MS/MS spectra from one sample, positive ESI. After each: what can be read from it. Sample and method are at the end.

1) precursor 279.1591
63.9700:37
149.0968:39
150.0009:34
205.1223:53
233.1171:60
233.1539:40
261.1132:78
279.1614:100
Tentative composition C16H23O4+. Observed at 0.3 min.

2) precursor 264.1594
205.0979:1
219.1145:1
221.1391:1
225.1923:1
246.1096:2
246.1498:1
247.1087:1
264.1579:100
Tentative composition C15H22NO3+. Observed at 1.3 min.

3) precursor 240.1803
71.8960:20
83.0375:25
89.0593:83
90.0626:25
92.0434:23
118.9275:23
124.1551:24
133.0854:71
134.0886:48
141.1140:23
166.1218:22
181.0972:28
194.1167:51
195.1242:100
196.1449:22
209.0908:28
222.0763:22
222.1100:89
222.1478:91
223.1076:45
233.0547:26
The ion is C10H26NO5+. This scan alone may not settle the call. Observed at 1.2 min.

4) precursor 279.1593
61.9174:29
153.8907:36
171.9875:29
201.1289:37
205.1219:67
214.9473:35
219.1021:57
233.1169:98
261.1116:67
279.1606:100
Tentative composition C16H23O4+. Observed at 0.2 min.

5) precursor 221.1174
58.0884:1
91.0922:1
91.0970:1
111.0800:1
121.0648:2 (C8H9O+)
134.8370:1
137.0599:4 (C8H9O2+ loss of C5H8O)
147.0802:3 (C10H11O+ loss of C3H6O2)
151.0751:1
151.1127:2
161.0961:4 (C11H13O+ loss of C2H4O2)
161.1321:2
163.0755:2 (C10H11O2+ loss of C3H6O)
165.0540:36 (C9H9O3+ loss of C4H8)
165.0914:3
173.9016:1
175.0758:4
175.1124:3
175.1483:2
179.0705:4 (C10H11O3+ loss of C3H6)
179.1060:23 (C11H15O2+ loss of C2H2O)
193.0863:2
193.1217:5 (C12H17O2+ loss of CO)
193.1581:2
203.0704:4
203.1055:7 (C13H15O2+ loss of H2O)
203.1436:2
221.1161:100 (C13H17O3+ precursor)
Likely formula C13H16O3 ([M+H]+, ion C13H17O3+). Estimated probability 0.78. Observed at 0.2 min.

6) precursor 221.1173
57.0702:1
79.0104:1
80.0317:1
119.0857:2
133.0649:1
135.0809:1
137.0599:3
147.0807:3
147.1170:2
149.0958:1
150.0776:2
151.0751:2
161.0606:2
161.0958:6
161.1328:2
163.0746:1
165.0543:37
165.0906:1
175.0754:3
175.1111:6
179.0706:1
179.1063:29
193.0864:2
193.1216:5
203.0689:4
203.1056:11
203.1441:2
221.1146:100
Precursor loses H2O to 203.1056, C2H2O to 179.1063, C4H8 to 165.0543, C2H4O2 to 161.0958. Ranked ion formulas (unconfirmed): C13H17O3+ (score 0.96, explains 55%). Assuming C13H17O3+: fragment formulas: 203.1056 C13H15O2+, 193.1216 C12H17O2+, 179.1063 C11H15O2+, 175.1111 C12H15O+, 175.0754 C11H11O2+, 165.0543 C9H9O3+, 161.0958 C11H13O+, 151.0751 C9H11O2+, 147.1170 C11H15+, 147.0807 C10H11O+, 137.0599 C8H9O2+, 119.0857 C9H11+. Observed at 0.8 min.

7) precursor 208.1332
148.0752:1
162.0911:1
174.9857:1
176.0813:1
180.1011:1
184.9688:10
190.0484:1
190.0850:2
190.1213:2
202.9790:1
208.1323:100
The ion is C12H18NO2+. Another ion of the same compound would help confirm this. Observed at 1.1 min.

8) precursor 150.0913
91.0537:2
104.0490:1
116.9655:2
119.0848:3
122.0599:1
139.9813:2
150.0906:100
The ion is C9H12NO+. Observed at 1.2 min.

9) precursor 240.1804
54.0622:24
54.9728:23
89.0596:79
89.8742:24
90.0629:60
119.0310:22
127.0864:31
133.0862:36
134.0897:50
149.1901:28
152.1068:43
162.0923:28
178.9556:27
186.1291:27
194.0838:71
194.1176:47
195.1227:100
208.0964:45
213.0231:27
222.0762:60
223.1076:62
The ion is C10H26NO5+. This scan alone may not settle the call. Observed at 1.0 min.

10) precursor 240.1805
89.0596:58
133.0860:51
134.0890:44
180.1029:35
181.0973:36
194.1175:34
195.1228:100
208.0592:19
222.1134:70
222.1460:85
The ion is C10H26NO5+. This scan alone may not settle the call. Observed at 1.4 min.

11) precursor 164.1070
135.0799:1 (C9H11O+ loss of CH3N)
136.0750:1 (C8H10NO+ loss of C2H4)
140.0614:1
164.1063:100 (C10H14NO+ precursor)
Likely formula C10H13NO ([M+H]+, ion C10H14NO+). Estimated probability 0.90. Observed at 1.1 min.
Ranked candidates for C10H13NO [M+H]+: 8% 7-methoxy-1,2,3,4-tetrahydroisoquinoline, COc1ccc2c(c1)CNCC2 | 6% 7-methyl-1,2,3,4-tetrahydroquinolin-8-ol, Cc1ccc2c(c1O)NCCC2 | 86% something else

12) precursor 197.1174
61.9932:4
64.0853:4
91.9323:4
107.0857:9 (C8H11+ loss of C3H6O3)
109.0647:6 (C7H9O+ loss of C4H8O2)
115.1368:4
119.8841:4
133.1012:8 (C10H13+ loss of CH2O2 + H2O)
135.1169:15 (C10H15+ loss of CH2O3)
137.0589:11 (C8H9O2+ loss of C3H8O)
149.9958:6
151.0757:11 (C9H11O2+ loss of C2H6O)
161.0960:14 (C11H13O+ loss of 2 H2O)
169.0494:5
179.0701:10
179.1061:50 (C11H15O2+ loss of H2O)
187.0546:7
197.1170:100 (C11H17O3+ precursor)
Likely Loliolide, CC1(C)CC(O)CC2(C)OC(=O)C=C12 or a close isomer (C11H16O3, [M+H]+). Class: Benzofurans. Estimated probability 0.79. Observed at 0.2 min.
Ranked candidates for C11H16O3 [M+H]+: 41% Loliolide, CC1(C)CC(O)CC2(C)OC(=O)C=C12 | 59% something else

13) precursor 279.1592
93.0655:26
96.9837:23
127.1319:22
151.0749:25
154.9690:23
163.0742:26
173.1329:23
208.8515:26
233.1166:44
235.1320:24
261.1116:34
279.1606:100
Tentative composition C16H23O4+. Observed at 0.5 min.

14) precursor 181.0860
80.8788:3
92.0992:3
93.0697:7 (C7H9+ loss of C3H4O3)
107.0854:9 (C8H11+ loss of C2H2O3)
121.0647:6 (C8H9O+ loss of C2H4O2)
121.1014:7
125.0602:7 (C7H9O2+ loss of C3H4O)
135.0440:7 (C8H7O2+ loss of C2H6O)
135.0806:19 (C9H11O+ loss of CH2O2)
135.1166:4
139.0390:4 (C7H7O3+ loss of C3H6)
139.0752:13 (C8H11O2+ loss of C2H2O)
153.0548:10 (C8H9O3+ loss of C2H4)
153.0910:8 (C9H13O2+ loss of CO)
163.0388:9
163.0747:16 (C10H11O2+ loss of H2O)
163.1121:9
165.8280:4
181.0863:100 (C10H13O3+ precursor)
Likely formula C10H12O3 ([M+H]+, ion C10H13O3+). Estimated probability 0.84. Observed at 0.3 min.
Ranked candidates for C10H12O3 [M+H]+: 11% COc1ccc(CCC(=O)O)cc1 | 89% something else

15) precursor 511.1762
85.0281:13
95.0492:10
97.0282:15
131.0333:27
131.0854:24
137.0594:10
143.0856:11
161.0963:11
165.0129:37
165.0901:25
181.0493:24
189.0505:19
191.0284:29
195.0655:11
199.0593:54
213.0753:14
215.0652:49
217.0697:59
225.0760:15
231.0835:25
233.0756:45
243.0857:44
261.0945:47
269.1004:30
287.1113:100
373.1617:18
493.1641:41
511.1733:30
Precursor loses H2O to 493.1641. By mass alone: 137.0594 C8H9O2+, 131.0854 C10H11+, 131.0333 C5H7O4+, 97.0282 C5H5O2+, 95.0492 C6H7O+, 85.0281 C4H5O2+. Observed at 1.2 min.

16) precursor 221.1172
57.0696:2 (C4H9+)
99.0433:1
133.0999:2
137.0595:4 (C8H9O2+ loss of C5H8O)
147.0791:3 (C10H11O+ loss of C3H6O2)
151.0735:2
161.0597:2 (C10H9O2+ loss of C3H8O)
161.0961:7 (C11H13O+ loss of C2H4O2)
161.1311:3
165.0540:52 (C9H9O3+ loss of C4H8)
165.0894:1
175.0739:3 (C11H11O2+ loss of C2H6O)
175.0856:2
175.1113:6 (C12H15O+ loss of CH2O2)
175.1471:2
176.1050:2
177.1005:2
179.1060:39 (C11H15O2+ loss of C2H2O)
189.0531:2
193.0839:3
193.0965:4
193.1215:6 (C12H17O2+ loss of CO)
203.0685:4
203.0807:3
203.1046:15
203.1167:2
204.0639:2
221.1156:100 (C13H17O3+ precursor)
Likely formula C13H16O3 ([M+H]+, ion C13H17O3+). Estimated probability 0.79. Observed at 1.1 min.

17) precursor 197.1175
55.8992:4
61.9406:4
95.0853:4 (C7H11+)
96.0009:4
103.9138:4
104.8996:4
107.0849:5 (C8H11+ loss of C3H6O3)
112.0848:4
135.1160:24 (C10H15+ loss of CH2O3)
137.0589:8 (C8H9O2+ loss of C3H8O)
137.0956:8 (C9H13O+ loss of C2H4O2)
151.0744:13 (C9H11O2+ loss of C2H6O)
151.1115:7 (C10H15O+ loss of CH2O2)
155.0830:4
161.0956:10 (C11H13O+ loss of 2 H2O)
169.1008:9
179.0697:8
179.1064:56 (C11H15O2+ loss of H2O)
186.2147:5
187.1525:6
191.0480:4
197.1164:100 (C11H17O3+ precursor)
Tentatively Loliolide, CC1(C)CC(O)CC2(C)OC(=O)C=C12 (C11H16O3, [M+H]+). Estimated probability 0.59. Observed at 0.4 min.
Ranked candidates for C11H16O3 [M+H]+: 59% Loliolide, CC1(C)CC(O)CC2(C)OC(=O)C=C12 | 41% something else

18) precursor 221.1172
109.0647:5 (C7H9O+)
130.0651:4
133.1007:3
137.0596:9 (C8H9O2+ loss of C5H8O)
147.0806:5 (C10H11O+ loss of C3H6O2)
147.1168:5 (C11H15+ loss of C2H2O3)
151.0758:5 (C9H11O2+ loss of C4H6O)
157.0762:4
158.0598:7
161.0598:7 (C10H9O2+ loss of C3H8O)
161.0707:3
161.0952:10 (C11H13O+ loss of C2H4O2)
161.1321:4
162.0914:4
163.0753:4
163.1106:3
165.0542:100 (C9H9O3+ loss of C4H8)
175.0860:80
175.1099:13
179.1059:83 (C11H15O2+ loss of C2H2O)
193.0849:3
193.0978:8
193.1212:12 (C12H17O2+ loss of CO)
203.0813:38
203.1033:20
203.1212:14
208.2377:4
221.1146:71 (C13H17O3+ precursor)
Tentative composition C13H17O3+. Estimated probability 0.70. Observed at 1.3 min.

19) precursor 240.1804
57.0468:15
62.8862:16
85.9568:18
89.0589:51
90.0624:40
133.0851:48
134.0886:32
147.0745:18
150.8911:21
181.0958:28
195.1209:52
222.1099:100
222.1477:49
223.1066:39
The ion is C10H26NO5+. This scan alone may not settle the call. Observed at 1.2 min.

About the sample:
Source given for the study: environmental samples
Acquired on: LTQ Orbitrap Elite
Setting: surf zone
Method: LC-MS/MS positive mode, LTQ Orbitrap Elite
Latitude and longitude as deposited: 32.87 N, 117.26 W
Material: seawater or river water
Extract: PPL solid-phase extraction
Dataset: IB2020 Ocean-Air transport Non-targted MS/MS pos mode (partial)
